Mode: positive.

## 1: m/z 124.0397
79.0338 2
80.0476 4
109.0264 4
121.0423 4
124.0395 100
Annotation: Tentative composition C6H6NO2+. It comes off at 10.0 min.

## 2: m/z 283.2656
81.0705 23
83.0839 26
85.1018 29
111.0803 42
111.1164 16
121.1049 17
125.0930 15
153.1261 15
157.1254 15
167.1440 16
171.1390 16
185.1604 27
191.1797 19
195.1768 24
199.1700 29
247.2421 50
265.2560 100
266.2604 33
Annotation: Neutral losses: H2O to 265.2560, 2 H2O to 247.2421. Peaks explained: 247.2421 C18H31+, 199.1700 C12H23O2+, 111.0803 C7H11O+, 85.1018 C6H13+. The ion is C18H35O2+. It comes off at 10.5 min.

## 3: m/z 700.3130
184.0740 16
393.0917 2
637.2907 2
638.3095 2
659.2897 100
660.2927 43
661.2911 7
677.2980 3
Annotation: Formula candidates: C40H46NO10+, score 0.15. It comes off at 10.3 min.

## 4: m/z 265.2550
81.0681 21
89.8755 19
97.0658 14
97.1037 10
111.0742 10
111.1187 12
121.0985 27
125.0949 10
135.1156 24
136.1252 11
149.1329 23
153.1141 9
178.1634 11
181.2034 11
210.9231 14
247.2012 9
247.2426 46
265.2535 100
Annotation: Neutral losses: H2O to 247.2426. Fragments: 247.2426 C18H31+, 149.1329 C11H17+, 135.1156 C10H15+, 81.0681 C6H9+. Tentative composition C18H33O+. It comes off at 10.4 min.

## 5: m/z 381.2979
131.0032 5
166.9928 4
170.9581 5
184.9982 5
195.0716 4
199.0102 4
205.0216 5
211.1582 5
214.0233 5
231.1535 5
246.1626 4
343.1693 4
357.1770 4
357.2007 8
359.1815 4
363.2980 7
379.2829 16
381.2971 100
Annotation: Tentative composition C21H42NaO4+. This scan alone may not settle the call. It comes off at 10.5 min.

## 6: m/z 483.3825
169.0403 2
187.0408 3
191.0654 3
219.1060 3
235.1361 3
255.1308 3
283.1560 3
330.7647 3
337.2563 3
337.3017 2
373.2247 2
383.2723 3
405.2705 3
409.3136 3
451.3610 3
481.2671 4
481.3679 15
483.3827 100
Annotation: Tentative composition C30H52NaO3+. This scan alone may not settle the call. It comes off at 10.0 min.

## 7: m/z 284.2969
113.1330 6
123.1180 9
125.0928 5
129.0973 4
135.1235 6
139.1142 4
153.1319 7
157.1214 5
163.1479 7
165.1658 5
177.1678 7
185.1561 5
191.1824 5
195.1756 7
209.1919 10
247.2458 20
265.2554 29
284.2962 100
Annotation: Tentative composition C18H38NO+. This scan alone may not settle the call. It comes off at 10.5 min.

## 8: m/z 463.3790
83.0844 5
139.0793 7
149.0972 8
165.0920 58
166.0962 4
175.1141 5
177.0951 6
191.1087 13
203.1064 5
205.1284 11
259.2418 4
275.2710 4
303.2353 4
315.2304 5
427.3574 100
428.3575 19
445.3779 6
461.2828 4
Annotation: Neutral losses: 2 H2O to 427.3574. The ion is C29H51O4+. This scan alone may not settle the call. It comes off at 10.2 min.

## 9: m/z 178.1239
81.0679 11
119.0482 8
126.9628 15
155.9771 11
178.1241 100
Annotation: The ion is C11H16NO+. This scan alone may not settle the call. It comes off at 10.1 min.

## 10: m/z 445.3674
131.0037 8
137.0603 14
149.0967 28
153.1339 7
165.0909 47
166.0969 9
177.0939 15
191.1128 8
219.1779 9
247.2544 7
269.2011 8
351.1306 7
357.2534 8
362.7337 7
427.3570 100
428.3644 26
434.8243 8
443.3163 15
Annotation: Neutral losses: H2O to 427.3570. Main product ions: 427.3570 C29H47O2+, 165.0909 C10H13O2+, 149.0967 C10H13O+, 137.0603 C8H9O2+. Tentative composition C29H49O3+. It comes off at 10.1 min.

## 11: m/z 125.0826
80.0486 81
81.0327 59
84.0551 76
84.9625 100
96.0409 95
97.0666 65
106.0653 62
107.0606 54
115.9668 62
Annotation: Tentative composition C5H9N4+. This scan alone may not settle the call. It comes off at 10.4 min.

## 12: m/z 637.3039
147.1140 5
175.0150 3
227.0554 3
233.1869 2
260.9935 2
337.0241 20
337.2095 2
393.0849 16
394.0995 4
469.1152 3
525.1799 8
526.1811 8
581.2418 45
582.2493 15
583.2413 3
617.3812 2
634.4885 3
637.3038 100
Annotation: Neutral losses: C4H8 to 581.2418. Tentative composition C33H51O8P2+. It comes off at 10.2 min.
Possible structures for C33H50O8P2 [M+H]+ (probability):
47% CC(C)(C)c1ccc(OP2(=O)OCC3(CO2)COP(=O)(Oc2ccc(C(C)(C)C)cc2C(C)(C)C)OC3)c(C(C)(C)C)c1
53% something else

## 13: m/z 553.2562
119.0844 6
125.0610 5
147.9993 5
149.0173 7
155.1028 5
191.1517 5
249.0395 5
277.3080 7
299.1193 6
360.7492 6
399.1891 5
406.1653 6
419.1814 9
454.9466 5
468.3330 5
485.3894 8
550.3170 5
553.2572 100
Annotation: Tentative composition C33H38NaO6+. Another ion of the same compound would help confirm this. It comes off at 10.1 min.

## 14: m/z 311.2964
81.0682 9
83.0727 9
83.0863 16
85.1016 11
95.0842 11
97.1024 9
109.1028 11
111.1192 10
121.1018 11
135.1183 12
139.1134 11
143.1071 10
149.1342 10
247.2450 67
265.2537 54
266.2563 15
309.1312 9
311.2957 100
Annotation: Neutral losses: C2H6O to 265.2537. The ion is C20H39O2+. Class: Fatty Acyls. It comes off at 10.4 min.

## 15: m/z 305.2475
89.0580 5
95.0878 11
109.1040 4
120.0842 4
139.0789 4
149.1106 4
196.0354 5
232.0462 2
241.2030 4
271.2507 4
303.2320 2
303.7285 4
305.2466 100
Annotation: Tentative composition C20H33O2+. This scan alone may not settle the call. It comes off at 10.6 min.

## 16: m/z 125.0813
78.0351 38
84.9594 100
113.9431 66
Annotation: Reads as inorganic or metal-containing ion. This scan alone may not settle the call. It comes off at 10.2 min.

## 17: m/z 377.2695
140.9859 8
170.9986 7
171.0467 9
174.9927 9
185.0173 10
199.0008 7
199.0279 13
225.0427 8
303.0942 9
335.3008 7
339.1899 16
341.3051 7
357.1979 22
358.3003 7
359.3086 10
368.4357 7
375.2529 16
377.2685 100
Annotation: Tentative composition C21H38NaO4+. Another ion of the same compound would help confirm this. It comes off at 10.6 min.

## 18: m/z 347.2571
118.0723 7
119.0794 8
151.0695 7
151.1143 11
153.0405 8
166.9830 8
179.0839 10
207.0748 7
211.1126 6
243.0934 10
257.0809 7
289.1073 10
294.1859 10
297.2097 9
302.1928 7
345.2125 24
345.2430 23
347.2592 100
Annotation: Tentative composition C20H36NaO3+. This scan alone may not settle the call. It comes off at 10.2 min.

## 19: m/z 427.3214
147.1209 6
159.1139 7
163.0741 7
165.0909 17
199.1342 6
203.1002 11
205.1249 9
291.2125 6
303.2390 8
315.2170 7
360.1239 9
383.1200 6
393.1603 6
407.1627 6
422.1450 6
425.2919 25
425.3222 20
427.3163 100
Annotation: Tentative composition C28H43O3+. Another ion of the same compound would help confirm this. It comes off at 10.4 min.

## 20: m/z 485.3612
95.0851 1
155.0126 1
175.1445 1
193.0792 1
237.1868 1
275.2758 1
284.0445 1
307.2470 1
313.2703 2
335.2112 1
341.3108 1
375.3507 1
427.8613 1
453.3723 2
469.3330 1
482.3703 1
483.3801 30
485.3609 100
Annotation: The ion is C29H50NaO4+. Another ion of the same compound would help confirm this. It comes off at 10.1 min.

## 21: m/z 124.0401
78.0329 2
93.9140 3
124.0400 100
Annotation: The ion is C6H6NO2+. This scan alone may not settle the call. It comes off at 10.5 min.

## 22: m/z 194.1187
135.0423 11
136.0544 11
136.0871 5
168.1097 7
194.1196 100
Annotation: The ion is C11H16NO2+. This scan alone may not settle the call. It comes off at 10.1 min.

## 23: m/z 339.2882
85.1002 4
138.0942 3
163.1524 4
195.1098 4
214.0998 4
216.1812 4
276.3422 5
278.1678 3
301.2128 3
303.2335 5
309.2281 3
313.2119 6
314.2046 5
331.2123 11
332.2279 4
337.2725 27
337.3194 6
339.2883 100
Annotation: Tentative composition C21H39O3+. This scan alone may not settle the call. It comes off at 10.3 min.

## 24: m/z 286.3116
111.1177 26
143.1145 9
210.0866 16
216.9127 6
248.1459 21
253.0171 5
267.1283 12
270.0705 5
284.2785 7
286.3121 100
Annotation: Tentative composition C18H40NO+. This scan alone may not settle the call. It comes off at 10.1 min.

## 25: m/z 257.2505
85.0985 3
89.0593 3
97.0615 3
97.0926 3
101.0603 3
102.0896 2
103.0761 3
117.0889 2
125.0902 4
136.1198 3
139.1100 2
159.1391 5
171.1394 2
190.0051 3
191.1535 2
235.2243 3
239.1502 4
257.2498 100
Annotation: The ion is C16H33O2+. This scan alone may not settle the call. It comes off at 10.3 min.

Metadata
Species: Mus musculus
Mass spectrometer: maXis
Preparation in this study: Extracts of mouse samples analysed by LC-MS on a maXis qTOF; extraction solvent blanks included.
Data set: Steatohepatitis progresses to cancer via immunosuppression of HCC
